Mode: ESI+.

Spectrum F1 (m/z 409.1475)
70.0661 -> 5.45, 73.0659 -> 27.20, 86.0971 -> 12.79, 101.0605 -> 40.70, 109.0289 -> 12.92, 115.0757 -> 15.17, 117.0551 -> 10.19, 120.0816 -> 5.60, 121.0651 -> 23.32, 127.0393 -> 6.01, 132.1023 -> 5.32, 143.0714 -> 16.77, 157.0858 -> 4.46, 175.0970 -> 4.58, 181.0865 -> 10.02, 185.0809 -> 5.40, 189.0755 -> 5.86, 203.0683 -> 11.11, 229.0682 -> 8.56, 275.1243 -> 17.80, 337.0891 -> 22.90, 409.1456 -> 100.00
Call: By mass alone: 143.0714 C7H11O3+, 120.0816 C8H10N+, 117.0551 C5H9O3+, 109.0289 C6H5O2+, 101.0605 C5H9O2+, 86.0971 C5H12N+, 73.0659 C4H9O+, 70.0661 C4H8N+. Often a marker: 86.0971 (leucine or isoleucine immonium); isomers are possible. No formula scored well. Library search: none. RT = 4.3 min

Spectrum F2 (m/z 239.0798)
70.0662 -> 9.53 C4H8N+, 73.0658 -> 4.29 C4H9O+, 81.0344 -> 4.31 C5H5O+, 83.0500 -> 3.68, 84.9606 -> 2.29, 89.0605 -> 2.49, 101.0605 -> 3.11, 109.0289 -> 7.31 C6H5O2+, 120.0814 -> 6.24 C8H10N+, 127.0395 -> 2.94, 135.0809 -> 17.85, 137.0600 -> 2.64, 139.0757 -> 32.76 C8H11O2+, 153.0910 -> 3.31, 162.9736 -> 2.59, 163.0754 -> 12.08 C10H11O2+ (loss of C2HN2Na), 169.0498 -> 3.09, 174.9917 -> 2.67, 180.9844 -> 5.83, 181.0862 -> 100.00 C11H12NNa+•, 199.0968 -> 7.03, 239.0789 -> 24.90 C12H12N2NaO2+ precursor
Call: C12H12N2NaO2+; most likely C12H12N2O2 as [M+Na]+. No structure assigned. Another ion of the same compound would help confirm this. RT = 4.3 min

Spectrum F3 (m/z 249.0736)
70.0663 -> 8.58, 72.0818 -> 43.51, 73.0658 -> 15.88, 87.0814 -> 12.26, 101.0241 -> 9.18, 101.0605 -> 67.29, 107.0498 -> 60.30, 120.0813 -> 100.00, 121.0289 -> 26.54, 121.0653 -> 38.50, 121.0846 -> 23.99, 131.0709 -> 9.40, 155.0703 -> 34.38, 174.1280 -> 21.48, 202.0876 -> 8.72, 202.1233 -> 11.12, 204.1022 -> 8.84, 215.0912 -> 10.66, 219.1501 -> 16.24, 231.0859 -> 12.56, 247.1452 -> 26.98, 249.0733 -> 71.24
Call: By mass alone: 131.0709 C6H11O3+, 107.0498 C7H7O+, 101.0605 C5H9O2+, 101.0241 C4H5O3+, 87.0814 C5H11O+, 73.0658 C4H9O+. No formula scored well. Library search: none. RT = 4.3 min

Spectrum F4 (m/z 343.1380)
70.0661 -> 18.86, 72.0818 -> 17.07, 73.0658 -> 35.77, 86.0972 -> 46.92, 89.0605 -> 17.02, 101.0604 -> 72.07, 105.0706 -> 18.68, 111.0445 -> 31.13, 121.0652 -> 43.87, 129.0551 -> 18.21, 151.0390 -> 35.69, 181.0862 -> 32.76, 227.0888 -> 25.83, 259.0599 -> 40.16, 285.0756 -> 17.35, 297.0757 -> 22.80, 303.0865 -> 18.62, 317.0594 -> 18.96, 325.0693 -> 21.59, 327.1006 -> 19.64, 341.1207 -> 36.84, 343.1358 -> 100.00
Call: Losses from the precursor: C6H10O5 to 181.0862. By mass alone: 129.0551 C6H9O3+, 111.0445 C6H7O2+, 105.0706 C8H9+, 101.0604 C5H9O2+, 89.0605 C4H9O2+, 86.0972 C5H12N+, 73.0658 C4H9O+, 72.0818 C4H10N+, 70.0661 C4H8N+. Often a marker: 89.0605 (polyethylene glycol unit), 86.0972 (leucine or isoleucine immonium), 70.0661 (proline immonium); isomers are possible. No formula scored well. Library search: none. RT = 4.3 min

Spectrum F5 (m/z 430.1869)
70.0662 -> 4.50 C4H8N+, 86.0973 -> 5.19 C5H12N+, 101.0604 -> 4.34 C5H9O2+, 109.0652 -> 4.41 C7H9O+, 121.0653 -> 5.59, 170.0450 -> 18.27 C7H8NO4+, 199.1126 -> 7.73 C14H15O+, 204.0767 -> 7.95, 217.0499 -> 6.22 C12H9O4+, 221.0933 -> 4.28, 227.1065 -> 32.76 C15H15O2+, 228.1102 -> 5.68, 255.1015 -> 100.00 C16H15O3+, 256.1049 -> 19.29, 259.0609 -> 5.51 C14H11O5+, 287.1278 -> 37.52 C17H19O4+, 288.1318 -> 7.73, 334.1445 -> 6.77 C21H20NO3+ (loss of C2H8O4), 352.1558 -> 7.48 C21H22NO4+ (loss of C2H6O3), 362.1384 -> 6.06 C22H20NO4+ (loss of CH8O3), 380.1497 -> 6.98 C22H22NO5+ (loss of CH6O2), 384.1813 -> 6.87 C22H26NO5+ (loss of CH2O2)
Call: C23H28NO7+; most likely C23H27NO7 as [M+H]+. No structure assigned. RT = 4.3 min

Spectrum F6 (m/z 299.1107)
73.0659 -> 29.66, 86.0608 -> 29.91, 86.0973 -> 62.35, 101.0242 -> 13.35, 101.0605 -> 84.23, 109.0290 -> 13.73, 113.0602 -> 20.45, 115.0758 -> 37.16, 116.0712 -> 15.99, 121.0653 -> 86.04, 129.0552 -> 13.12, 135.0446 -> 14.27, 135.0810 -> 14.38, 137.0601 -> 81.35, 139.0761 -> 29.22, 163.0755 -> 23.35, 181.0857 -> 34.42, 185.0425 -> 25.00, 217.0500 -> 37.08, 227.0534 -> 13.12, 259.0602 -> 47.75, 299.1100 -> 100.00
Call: By mass alone: 129.0552 C6H9O3+, 116.0712 C5H10NO2+, 115.0758 C6H11O2+, 113.0602 C6H9O2+, 109.0290 C6H5O2+, 101.0605 C5H9O2+, 101.0242 C4H5O3+, 86.0973 C5H12N+, 86.0608 C4H8NO+, 73.0659 C4H9O+. Often a marker: 86.0973 (leucine or isoleucine immonium); isomers are possible. No formula scored well. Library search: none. RT = 4.3 min

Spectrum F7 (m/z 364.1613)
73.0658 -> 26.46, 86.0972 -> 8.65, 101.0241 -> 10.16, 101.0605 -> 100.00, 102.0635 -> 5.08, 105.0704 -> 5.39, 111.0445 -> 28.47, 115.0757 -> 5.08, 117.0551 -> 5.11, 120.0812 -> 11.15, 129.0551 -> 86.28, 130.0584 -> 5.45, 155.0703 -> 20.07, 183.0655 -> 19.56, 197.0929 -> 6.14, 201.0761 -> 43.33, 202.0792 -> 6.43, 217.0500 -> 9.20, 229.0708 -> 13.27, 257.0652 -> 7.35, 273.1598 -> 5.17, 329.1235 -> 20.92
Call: By mass alone: 129.0551 C6H9O3+, 120.0812 C8H10N+, 117.0551 C5H9O3+, 111.0445 C6H7O2+, 105.0704 C8H9+, 101.0605 C5H9O2+, 101.0241 C4H5O3+, 86.0972 C5H12N+, 73.0658 C4H9O+. No formula scored well. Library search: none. RT = 4.4 min

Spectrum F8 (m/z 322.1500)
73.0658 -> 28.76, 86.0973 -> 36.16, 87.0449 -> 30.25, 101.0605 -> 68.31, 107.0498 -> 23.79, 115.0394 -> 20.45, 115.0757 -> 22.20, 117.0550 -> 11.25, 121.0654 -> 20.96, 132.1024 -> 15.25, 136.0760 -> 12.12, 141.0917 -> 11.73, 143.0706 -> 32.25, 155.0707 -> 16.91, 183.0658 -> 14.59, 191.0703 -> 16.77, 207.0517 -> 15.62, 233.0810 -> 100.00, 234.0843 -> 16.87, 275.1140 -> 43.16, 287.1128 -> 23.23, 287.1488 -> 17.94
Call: Losses from the precursor: H2O + NH3 to 287.1128. By mass alone: 141.0917 C8H13O2+, 132.1024 C6H14NO2+, 117.0550 C5H9O3+, 115.0757 C6H11O2+, 115.0394 C5H7O3+, 107.0498 C7H7O+, 101.0605 C5H9O2+, 87.0449 C4H7O2+, 86.0973 C5H12N+, 73.0658 C4H9O+. Often a marker: 86.0973 (leucine or isoleucine immonium); isomers are possible. No formula scored well. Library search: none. RT = 4.3 min

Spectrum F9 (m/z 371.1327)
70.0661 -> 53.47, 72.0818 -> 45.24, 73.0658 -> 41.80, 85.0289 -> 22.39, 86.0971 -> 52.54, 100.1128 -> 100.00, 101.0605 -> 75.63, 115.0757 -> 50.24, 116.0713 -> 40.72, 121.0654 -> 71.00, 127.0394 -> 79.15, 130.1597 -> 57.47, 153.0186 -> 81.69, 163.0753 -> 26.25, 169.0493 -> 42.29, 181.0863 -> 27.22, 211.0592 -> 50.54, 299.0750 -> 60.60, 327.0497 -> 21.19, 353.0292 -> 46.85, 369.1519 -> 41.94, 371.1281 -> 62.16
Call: By mass alone: 130.1597 C8H20N+, 127.0394 C6H7O3+, 116.0713 C5H10NO2+, 115.0757 C6H11O2+, 101.0605 C5H9O2+, 100.1128 C6H14N+, 86.0971 C5H12N+, 85.0289 C4H5O2+, 73.0658 C4H9O+, 72.0818 C4H10N+, 70.0661 C4H8N+. Often a marker: 86.0971 (leucine or isoleucine immonium), 70.0661 (proline immonium); isomers are possible. No formula scored well. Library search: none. RT = 4.3 min

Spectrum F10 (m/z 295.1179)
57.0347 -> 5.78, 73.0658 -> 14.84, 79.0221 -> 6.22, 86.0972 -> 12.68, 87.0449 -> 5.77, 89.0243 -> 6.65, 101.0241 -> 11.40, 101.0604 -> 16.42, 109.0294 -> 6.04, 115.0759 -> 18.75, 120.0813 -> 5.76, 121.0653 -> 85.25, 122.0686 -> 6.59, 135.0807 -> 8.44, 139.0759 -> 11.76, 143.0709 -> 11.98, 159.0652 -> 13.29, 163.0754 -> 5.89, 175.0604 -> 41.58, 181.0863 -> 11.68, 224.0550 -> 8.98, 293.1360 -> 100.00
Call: By mass alone: 143.0709 C7H11O3+, 120.0813 C8H10N+, 115.0759 C6H11O2+, 109.0294 C6H5O2+, 101.0604 C5H9O2+, 101.0241 C4H5O3+, 89.0243 C3H5O3+, 87.0449 C4H7O2+, 86.0972 C5H12N+, 73.0658 C4H9O+. No formula scored well. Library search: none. RT = 4.3 min

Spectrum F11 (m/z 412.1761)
70.0661 -> 28.76 C4H8N+, 84.0453 -> 18.77 C4H6NO+, 86.0971 -> 21.52 C5H12N+, 101.0605 -> 23.21 C5H9O2+, 124.0400 -> 19.25 C6H6NO2+, 170.0450 -> 70.07 C7H8NO4+, 209.0964 -> 28.34 C15H13O+, 227.1061 -> 34.18 C15H15O2+, 241.1223 -> 19.60 C16H17O2+, 255.1017 -> 95.21 C16H15O3+, 256.1054 -> 20.32, 259.0599 -> 100.00 C14H11O5+, 299.1279 -> 40.36 C18H19O4+, 306.1502 -> 25.24 C20H20NO2+, 324.1574 -> 17.58, 328.1297 -> 28.86, 334.1438 -> 33.50 C21H20NO3+ (loss of C2H6O3), 352.1550 -> 33.69 C21H22NO4+ (loss of C2H4O2), 362.1371 -> 24.49, 380.1492 -> 57.57 C22H22NO5+ (loss of CH4O), 384.1810 -> 21.56 C22H26NO5+ (loss of CO), 395.0762 -> 40.65
Call: Ion formula probably C23H26NO6+. Another ion of the same compound would help confirm this. RT = 4.3 min

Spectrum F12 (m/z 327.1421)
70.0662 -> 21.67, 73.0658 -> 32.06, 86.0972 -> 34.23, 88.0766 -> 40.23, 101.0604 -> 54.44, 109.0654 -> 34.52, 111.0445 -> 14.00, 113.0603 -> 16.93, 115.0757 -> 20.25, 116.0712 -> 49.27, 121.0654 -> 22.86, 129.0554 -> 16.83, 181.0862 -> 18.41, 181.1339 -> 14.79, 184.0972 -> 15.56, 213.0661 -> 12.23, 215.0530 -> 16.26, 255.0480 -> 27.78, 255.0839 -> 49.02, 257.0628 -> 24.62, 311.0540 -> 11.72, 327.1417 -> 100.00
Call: Losses from the precursor: C6H10O4 to 181.0862. By mass alone: 129.0554 C6H9O3+, 116.0712 C5H10NO2+, 115.0757 C6H11O2+, 113.0603 C6H9O2+, 111.0445 C6H7O2+, 109.0654 C7H9O+, 101.0604 C5H9O2+, 88.0766 C4H10NO+, 86.0972 C5H12N+, 73.0658 C4H9O+, 70.0662 C4H8N+. Often a marker: 86.0972 (leucine or isoleucine immonium), 70.0662 (proline immonium); isomers are possible. No formula scored well. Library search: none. RT = 4.3 min

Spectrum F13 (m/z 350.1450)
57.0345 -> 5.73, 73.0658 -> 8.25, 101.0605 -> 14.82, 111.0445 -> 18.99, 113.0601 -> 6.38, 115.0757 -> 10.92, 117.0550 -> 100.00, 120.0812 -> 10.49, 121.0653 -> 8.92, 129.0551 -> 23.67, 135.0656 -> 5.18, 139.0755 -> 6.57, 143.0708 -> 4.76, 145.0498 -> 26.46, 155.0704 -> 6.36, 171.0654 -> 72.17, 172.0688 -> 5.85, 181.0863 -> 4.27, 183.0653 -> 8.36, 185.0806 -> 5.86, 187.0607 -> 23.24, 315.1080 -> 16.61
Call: Losses from the precursor: H2O + NH3 to 315.1080. By mass alone: 129.0551 C6H9O3+, 120.0812 C8H10N+, 117.0550 C5H9O3+, 115.0757 C6H11O2+, 113.0601 C6H9O2+, 111.0445 C6H7O2+, 101.0605 C5H9O2+, 73.0658 C4H9O+, 57.0345 C3H5O+. Ranked ion formulas (unconfirmed): C15H28NO4S2+, score 0.11. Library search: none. RT = 4.3 min

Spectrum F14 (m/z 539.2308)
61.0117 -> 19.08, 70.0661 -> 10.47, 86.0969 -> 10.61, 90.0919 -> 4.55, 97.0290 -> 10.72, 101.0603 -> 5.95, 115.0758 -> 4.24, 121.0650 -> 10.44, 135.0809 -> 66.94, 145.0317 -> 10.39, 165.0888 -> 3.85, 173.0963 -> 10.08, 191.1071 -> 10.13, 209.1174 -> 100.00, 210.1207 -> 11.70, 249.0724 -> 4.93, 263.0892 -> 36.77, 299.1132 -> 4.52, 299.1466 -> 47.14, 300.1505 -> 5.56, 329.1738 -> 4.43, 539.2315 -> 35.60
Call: By mass alone: 101.0603 C5H9O2+, 97.0290 C5H5O2+, 86.0969 C5H12N+, 70.0661 C4H8N+. No formula scored well. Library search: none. RT = 4.3 min

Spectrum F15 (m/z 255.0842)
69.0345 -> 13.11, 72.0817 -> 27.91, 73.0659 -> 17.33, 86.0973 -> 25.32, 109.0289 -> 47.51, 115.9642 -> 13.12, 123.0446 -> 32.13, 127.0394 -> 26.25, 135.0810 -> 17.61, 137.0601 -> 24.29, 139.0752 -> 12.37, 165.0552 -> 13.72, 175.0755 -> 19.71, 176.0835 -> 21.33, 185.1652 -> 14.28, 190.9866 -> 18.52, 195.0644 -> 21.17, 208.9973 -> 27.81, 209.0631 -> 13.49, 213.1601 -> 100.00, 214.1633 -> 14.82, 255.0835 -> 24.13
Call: Losses from the precursor: C2H4O2 to 195.0644. By mass alone: 127.0394 C6H7O3+, 73.0659 C4H9O+, 69.0345 C4H5O+. No formula scored well. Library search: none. RT = 4.3 min

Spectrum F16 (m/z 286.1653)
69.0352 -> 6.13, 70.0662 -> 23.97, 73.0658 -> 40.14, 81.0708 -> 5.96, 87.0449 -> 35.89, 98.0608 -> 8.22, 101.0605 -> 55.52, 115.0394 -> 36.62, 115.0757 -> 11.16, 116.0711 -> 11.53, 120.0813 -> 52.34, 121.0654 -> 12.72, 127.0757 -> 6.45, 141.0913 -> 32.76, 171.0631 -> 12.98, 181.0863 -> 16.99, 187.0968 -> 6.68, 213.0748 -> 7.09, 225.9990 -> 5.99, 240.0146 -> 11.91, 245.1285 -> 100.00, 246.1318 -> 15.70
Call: By mass alone: 120.0813 C8H10N+, 116.0711 C5H10NO2+, 115.0757 C6H11O2+, 115.0394 C5H7O3+, 101.0605 C5H9O2+, 98.0608 C5H8NO+, 87.0449 C4H7O2+, 81.0708 C6H9+, 73.0658 C4H9O+, 70.0662 C4H8N+. Often a marker: 120.0813 (phenylalanine immonium), 70.0662 (proline immonium); isomers are possible. No formula scored well. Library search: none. RT = 4.3 min

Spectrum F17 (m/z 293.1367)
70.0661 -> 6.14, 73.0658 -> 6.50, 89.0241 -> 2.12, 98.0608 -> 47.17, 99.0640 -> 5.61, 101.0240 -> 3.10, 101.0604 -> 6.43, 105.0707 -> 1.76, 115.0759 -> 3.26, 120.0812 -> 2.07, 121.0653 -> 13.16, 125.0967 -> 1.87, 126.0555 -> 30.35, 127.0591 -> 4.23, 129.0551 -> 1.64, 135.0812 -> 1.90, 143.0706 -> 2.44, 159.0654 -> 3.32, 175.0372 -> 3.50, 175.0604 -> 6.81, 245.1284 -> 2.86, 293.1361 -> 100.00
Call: By mass alone: 126.0555 C6H8NO2+, 115.0759 C6H11O2+, 101.0604 C5H9O2+, 101.0240 C4H5O3+, 98.0608 C5H8NO+, 73.0658 C4H9O+, 70.0661 C4H8N+. No formula scored well. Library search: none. RT = 4.3 min

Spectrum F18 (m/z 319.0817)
73.0658 -> 9.41 C4H9O+, 79.0222 -> 6.76, 101.0605 -> 24.44 C5H9O2+, 117.0549 -> 5.45 C5H9O3+, 127.0394 -> 14.26 C6H7O3+, 151.0392 -> 48.39 C8H7O3+, 163.0753 -> 5.08 C10H11O2+, 167.0822 -> 5.24, 181.0863 -> 38.48, 191.0703 -> 9.91 C11H11O3+, 193.0499 -> 9.09 C10H9O4+, 221.0928 -> 11.76, 223.0960 -> 5.15, 231.0789 -> 7.77, 233.0808 -> 51.17 C13H13O4+ (loss of C3H2O3), 259.0601 -> 100.00 C14H11O5+ (loss of C2H4O2), 260.0634 -> 18.93, 273.0396 -> 9.47 C14H9O6+ (loss of C2H6O), 274.0431 -> 6.06, 275.1136 -> 17.75, 301.0713 -> 18.95 C16H13O6+ (loss of H2O), 319.0809 -> 6.67 C16H15O7+ precursor
Call: [M+H]+ of C16H14O7; best candidate, uncertain: SEK-4b, Cc1cc(O)cc2c1C(=O)CC(O)(Cc1cc(O)cc(=O)o1)O2. RT = 4.3 min.
Possible structures for C16H14O7 [M+H]+ (probability): SEK-4b, Cc1cc(O)cc2c1C(=O)CC(O)(Cc1cc(O)cc(=O)o1)O2: 0.64; none of these: 0.36

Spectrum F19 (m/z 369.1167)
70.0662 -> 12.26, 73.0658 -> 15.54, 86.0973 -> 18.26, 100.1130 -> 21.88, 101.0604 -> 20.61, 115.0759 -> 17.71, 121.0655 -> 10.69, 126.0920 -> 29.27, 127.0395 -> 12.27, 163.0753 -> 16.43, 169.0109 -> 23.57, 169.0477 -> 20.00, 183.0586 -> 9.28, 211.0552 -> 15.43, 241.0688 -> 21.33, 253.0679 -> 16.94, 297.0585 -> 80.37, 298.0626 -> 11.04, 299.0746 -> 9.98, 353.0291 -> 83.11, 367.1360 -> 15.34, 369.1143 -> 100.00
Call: By mass alone: 127.0395 C6H7O3+, 126.0920 C7H12NO+, 115.0759 C6H11O2+, 101.0604 C5H9O2+, 100.1130 C6H14N+, 86.0973 C5H12N+, 73.0658 C4H9O+, 70.0662 C4H8N+. Often a marker: 86.0973 (leucine or isoleucine immonium); isomers are possible. No formula scored well. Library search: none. RT = 4.4 min

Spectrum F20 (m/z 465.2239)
86.0974 -> 15.43 C5H12N+, 101.0608 -> 9.04 C5H9O2+, 115.0762 -> 8.64 C6H11O2+, 131.0866 -> 10.44 C10H11+, 170.0446 -> 15.15 C7H8NO4+, 181.0863 -> 10.09 C10H13O3+, 191.1074 -> 11.19 C12H15O2+, 227.1072 -> 21.08 C15H15O2+, 255.1017 -> 91.70 C16H15O3+, 256.1058 -> 18.33, 263.0904 -> 13.04, 287.1280 -> 100.00 C17H19O4+, 288.1314 -> 24.63, 334.1434 -> 10.00 C21H20NO3+, 352.1548 -> 13.07 C21H22NO4+, 362.1404 -> 10.39 C22H20NO4+, 368.1494 -> 9.55 C21H22NO5+ (loss of C2H11NO3), 369.1698 -> 13.09 C22H25O5+ (loss of CH8N2O3), 380.1484 -> 23.89, 384.1820 -> 18.75 C22H26NO5+ (loss of CH7NO3), 398.1609 -> 11.36 C22H24NO6+ (loss of CH9NO2), 412.1742 -> 16.55
Call: Ion formula probably C23H33N2O8+. RT = 4.3 min

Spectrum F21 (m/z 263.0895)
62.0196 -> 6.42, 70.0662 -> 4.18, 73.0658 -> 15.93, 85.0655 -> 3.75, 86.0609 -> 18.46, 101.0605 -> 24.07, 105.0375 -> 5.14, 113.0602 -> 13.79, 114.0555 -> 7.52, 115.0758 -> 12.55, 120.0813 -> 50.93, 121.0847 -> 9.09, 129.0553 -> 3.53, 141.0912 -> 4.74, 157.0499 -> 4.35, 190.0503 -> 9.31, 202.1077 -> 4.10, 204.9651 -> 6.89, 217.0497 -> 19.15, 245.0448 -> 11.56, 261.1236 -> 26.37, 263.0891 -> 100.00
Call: By mass alone: 129.0553 C6H9O3+, 120.0813 C8H10N+, 115.0758 C6H11O2+, 114.0555 C5H8NO2+, 113.0602 C6H9O2+, 101.0605 C5H9O2+, 86.0609 C4H8NO+, 85.0655 C5H9O+, 73.0658 C4H9O+, 70.0662 C4H8N+. Often a marker: 120.0813 (phenylalanine immonium); isomers are possible. No formula scored well. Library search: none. RT = 4.2 min

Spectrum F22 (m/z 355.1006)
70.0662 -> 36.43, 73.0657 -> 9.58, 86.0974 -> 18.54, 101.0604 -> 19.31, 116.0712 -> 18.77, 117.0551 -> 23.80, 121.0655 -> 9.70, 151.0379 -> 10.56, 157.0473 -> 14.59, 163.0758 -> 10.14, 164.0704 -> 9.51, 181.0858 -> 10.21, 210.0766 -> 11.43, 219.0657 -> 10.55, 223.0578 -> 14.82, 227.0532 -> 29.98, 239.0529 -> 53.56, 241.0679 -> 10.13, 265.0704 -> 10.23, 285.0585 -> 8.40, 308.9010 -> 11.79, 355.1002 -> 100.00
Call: By mass alone: 117.0551 C5H9O3+, 116.0712 C5H10NO2+, 101.0604 C5H9O2+, 86.0974 C5H12N+, 73.0657 C4H9O+, 70.0662 C4H8N+. Often a marker: 86.0974 (leucine or isoleucine immonium), 70.0662 (proline immonium); isomers are possible. No formula scored well. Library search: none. RT = 4.3 min

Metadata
Organism or sample type: Fusarium fujikuroi
Acquired on: Q Exactive
This injection: medium: low-nitrogen ICI medium (6 mM NH4NO3); treatment: conditioned medium of R. solanacearum GMI1000 (ralsolamycin producer); material: culture extract
Data set: Fusarium
Accession: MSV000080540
